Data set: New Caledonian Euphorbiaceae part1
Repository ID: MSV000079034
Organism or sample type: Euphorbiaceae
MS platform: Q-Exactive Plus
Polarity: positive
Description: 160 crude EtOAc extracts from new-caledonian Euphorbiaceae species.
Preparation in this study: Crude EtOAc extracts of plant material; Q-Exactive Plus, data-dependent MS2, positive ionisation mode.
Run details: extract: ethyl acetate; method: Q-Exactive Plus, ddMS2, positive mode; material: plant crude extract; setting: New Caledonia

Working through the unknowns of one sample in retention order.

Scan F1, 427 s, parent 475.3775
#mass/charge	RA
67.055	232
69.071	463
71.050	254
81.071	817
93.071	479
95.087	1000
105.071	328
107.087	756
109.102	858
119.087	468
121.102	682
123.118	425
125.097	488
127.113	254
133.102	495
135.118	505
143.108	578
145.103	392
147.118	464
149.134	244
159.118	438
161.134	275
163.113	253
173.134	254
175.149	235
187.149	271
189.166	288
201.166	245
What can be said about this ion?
Fragments with one fitting formula: 149.134 C11H17+, 109.102 C8H13+, 107.087 C8H11+, 95.087 C7H11+, 93.071 C7H9+, 81.071 C6H9+, 69.071 C5H9+, 67.055 C5H7+.

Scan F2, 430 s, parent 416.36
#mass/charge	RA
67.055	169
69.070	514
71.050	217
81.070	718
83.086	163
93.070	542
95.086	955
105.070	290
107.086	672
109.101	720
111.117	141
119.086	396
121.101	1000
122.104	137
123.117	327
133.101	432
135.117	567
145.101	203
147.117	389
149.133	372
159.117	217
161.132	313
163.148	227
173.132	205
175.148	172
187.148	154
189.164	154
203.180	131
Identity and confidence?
Tentative composition C28H47O2+. What was isolated is the M+1 isotope of that ion. Estimated probability 0.64.

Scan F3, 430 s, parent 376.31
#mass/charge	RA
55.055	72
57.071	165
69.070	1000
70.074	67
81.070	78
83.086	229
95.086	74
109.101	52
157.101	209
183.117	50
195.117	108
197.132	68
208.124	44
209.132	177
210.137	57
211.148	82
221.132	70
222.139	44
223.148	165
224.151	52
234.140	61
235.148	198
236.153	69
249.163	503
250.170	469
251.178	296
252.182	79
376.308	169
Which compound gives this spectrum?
Tentative composition C28H39+. What was isolated is the M+1 isotope of that ion. Estimated probability 0.90.

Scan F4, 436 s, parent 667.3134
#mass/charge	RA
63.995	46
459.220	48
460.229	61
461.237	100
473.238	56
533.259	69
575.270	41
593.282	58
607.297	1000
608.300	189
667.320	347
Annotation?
Unassigned.

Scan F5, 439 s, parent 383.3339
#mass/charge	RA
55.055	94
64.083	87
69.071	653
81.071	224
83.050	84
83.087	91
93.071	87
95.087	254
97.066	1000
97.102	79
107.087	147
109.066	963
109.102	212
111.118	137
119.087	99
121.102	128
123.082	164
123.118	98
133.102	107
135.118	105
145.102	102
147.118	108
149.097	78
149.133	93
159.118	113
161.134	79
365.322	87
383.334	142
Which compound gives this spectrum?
Fragments with one fitting formula: 149.133 C11H17+, 111.118 C8H15+, 109.102 C8H13+, 107.087 C8H11+, 97.102 C7H13+, 95.087 C7H11+, 93.071 C7H9+, 83.087 C6H11+, 81.071 C6H9+, 69.071 C5H9+, 55.055 C4H7+.

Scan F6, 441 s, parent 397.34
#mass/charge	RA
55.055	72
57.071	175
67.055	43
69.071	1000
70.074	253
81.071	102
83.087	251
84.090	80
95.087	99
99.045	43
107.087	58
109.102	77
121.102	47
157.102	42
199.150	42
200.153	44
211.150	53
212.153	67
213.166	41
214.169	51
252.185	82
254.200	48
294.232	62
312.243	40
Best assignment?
Fragments with one fitting formula: 109.102 C8H13+, 107.087 C8H11+, 95.087 C7H11+, 83.087 C6H11+, 81.071 C6H9+, 69.071 C5H9+, 57.071 C4H9+, 55.055 C4H7+.

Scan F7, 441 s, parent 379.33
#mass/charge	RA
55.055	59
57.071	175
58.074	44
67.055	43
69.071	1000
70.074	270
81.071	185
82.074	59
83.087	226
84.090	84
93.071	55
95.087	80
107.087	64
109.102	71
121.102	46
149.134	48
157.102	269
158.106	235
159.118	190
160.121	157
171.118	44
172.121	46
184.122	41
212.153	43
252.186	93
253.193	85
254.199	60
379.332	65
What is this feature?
Fragments with one fitting formula: 109.102 C8H13+, 107.087 C8H11+, 95.087 C7H11+, 93.071 C7H9+, 83.087 C6H11+, 81.071 C6H9+, 69.071 C5H9+, 57.071 C4H9+, 55.055 C4H7+.

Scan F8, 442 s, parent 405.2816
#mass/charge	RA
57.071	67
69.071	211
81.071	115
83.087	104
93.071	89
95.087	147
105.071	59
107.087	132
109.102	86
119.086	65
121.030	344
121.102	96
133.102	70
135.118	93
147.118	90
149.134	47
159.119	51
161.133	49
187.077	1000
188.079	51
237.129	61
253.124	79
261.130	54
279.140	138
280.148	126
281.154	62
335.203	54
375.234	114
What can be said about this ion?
Fragments with one fitting formula: 119.086 C9H11+, 109.102 C8H13+, 107.087 C8H11+, 105.071 C8H9+, 95.087 C7H11+, 93.071 C7H9+, 83.087 C6H11+, 81.071 C6H9+, 69.071 C5H9+, 57.071 C4H9+.

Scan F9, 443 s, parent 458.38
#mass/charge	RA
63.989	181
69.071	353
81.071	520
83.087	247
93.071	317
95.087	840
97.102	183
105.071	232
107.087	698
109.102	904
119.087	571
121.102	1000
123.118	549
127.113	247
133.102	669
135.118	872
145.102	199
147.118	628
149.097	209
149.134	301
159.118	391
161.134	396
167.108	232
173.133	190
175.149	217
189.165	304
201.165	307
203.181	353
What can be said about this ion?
Fragments with one fitting formula: 149.134 C11H17+, 109.102 C8H13+, 107.087 C8H11+, 97.102 C7H13+, 95.087 C7H11+, 93.071 C7H9+, 83.087 C6H11+, 81.071 C6H9+, 69.071 C5H9+.

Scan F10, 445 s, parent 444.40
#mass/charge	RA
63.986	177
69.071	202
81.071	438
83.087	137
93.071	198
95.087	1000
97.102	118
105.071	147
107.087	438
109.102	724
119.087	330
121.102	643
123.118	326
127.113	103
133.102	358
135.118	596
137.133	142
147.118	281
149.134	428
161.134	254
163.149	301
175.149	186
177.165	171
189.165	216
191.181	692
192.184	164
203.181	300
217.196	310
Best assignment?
Fragments with one fitting formula: 163.149 C12H19+, 149.134 C11H17+, 137.133 C10H17+, 109.102 C8H13+, 107.087 C8H11+, 97.102 C7H13+, 95.087 C7H11+, 93.071 C7H9+, 83.087 C6H11+, 81.071 C6H9+, 69.071 C5H9+.

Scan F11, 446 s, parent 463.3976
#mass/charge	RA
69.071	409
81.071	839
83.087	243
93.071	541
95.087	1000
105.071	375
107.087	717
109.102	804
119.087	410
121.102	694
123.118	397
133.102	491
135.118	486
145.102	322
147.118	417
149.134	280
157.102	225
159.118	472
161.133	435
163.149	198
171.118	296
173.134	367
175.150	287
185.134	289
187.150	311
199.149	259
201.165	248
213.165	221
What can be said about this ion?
Fragments with one fitting formula: 163.149 C12H19+, 161.133 C12H17+, 149.134 C11H17+, 109.102 C8H13+, 107.087 C8H11+, 95.087 C7H11+, 93.071 C7H9+, 83.087 C6H11+, 81.071 C6H9+, 69.071 C5H9+.

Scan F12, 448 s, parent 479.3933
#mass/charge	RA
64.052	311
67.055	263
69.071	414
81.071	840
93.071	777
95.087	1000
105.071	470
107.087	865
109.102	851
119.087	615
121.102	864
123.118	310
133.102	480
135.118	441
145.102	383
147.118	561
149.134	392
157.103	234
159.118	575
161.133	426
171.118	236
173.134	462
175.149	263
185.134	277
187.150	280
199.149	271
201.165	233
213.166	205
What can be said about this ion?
Fragments with one fitting formula: 161.133 C12H17+, 149.134 C11H17+, 109.102 C8H13+, 107.087 C8H11+, 95.087 C7H11+, 93.071 C7H9+, 81.071 C6H9+, 69.071 C5H9+, 67.055 C5H7+.

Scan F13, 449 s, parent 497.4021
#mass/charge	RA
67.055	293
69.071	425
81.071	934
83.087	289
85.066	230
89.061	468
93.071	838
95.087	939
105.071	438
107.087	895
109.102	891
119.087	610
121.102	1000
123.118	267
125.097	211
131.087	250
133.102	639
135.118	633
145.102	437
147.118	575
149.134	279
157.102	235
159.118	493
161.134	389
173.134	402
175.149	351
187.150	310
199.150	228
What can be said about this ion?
Fragments with one fitting formula: 149.134 C11H17+, 109.102 C8H13+, 107.087 C8H11+, 95.087 C7H11+, 93.071 C7H9+, 89.061 C4H9O2+, 83.087 C6H11+, 81.071 C6H9+, 69.071 C5H9+, 67.055 C5H7+.

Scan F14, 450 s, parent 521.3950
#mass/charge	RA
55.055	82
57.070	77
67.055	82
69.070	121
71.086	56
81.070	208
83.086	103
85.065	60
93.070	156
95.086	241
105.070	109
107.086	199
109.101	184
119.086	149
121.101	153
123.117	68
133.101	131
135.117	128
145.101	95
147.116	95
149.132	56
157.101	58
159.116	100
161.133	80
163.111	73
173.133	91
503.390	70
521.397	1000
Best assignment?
Fragments with one fitting formula: 83.086 C6H11+, 71.086 C5H11+, 69.070 C5H9+, 57.070 C4H9+, 55.055 C4H7+.

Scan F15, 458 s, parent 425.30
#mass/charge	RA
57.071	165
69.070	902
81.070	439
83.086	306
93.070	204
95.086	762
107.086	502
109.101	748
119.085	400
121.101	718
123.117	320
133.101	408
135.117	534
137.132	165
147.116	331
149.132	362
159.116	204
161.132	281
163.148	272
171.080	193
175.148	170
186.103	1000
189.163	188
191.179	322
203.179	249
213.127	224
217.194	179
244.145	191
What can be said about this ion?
Fragments with one fitting formula: 83.086 C6H11+, 69.070 C5H9+, 57.071 C4H9+.
